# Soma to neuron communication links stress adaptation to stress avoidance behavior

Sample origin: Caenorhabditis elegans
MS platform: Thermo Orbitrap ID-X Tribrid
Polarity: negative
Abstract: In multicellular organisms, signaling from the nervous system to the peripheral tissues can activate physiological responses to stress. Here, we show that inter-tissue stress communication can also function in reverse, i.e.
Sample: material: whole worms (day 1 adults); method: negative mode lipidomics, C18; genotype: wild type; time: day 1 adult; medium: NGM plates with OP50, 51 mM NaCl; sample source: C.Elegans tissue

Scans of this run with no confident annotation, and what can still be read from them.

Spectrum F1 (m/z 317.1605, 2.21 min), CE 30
**High [> 30 %]** 59.0138 [C2H3O2-] / 317.1575 [precursor]
**Mid [10–30 %]** 99.0455 [C5H7O2-] / 235.9747 / 87.0087 [C3H3O3-] / 57.0346 [C3H5O-]
**Low [≤ 10 %]** 197.0980 [C14H13O-] / 113.0611 [C6H9O2-] / 105.9668
Annotation: Tentative composition C15H25O7-. Estimated probability 0.84. The spectrum may be mixed.

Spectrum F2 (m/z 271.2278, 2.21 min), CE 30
**High [> 30 %]** 271.2284 [precursor] / 141.0554
**Mid [10–30 %]** 87.0087 [C3H3O3-] / 59.0139 [C2H3O2-] / 99.0448 [C5H7O2-] / 227.1314 / 97.0662 [C6H9O-]
**Low [≤ 10 %]** 138.1546
Annotation: Tentative composition C16H31O3-. This scan alone may not settle the call. Estimated probability 0.84. The spectrum may be mixed.

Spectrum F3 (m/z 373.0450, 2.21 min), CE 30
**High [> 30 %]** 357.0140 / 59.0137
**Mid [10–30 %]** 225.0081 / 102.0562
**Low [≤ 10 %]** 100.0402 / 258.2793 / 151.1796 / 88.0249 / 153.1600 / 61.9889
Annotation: Formula candidates: C12H13N4O8S- (70% of fragment height). The spectrum may be mixed.
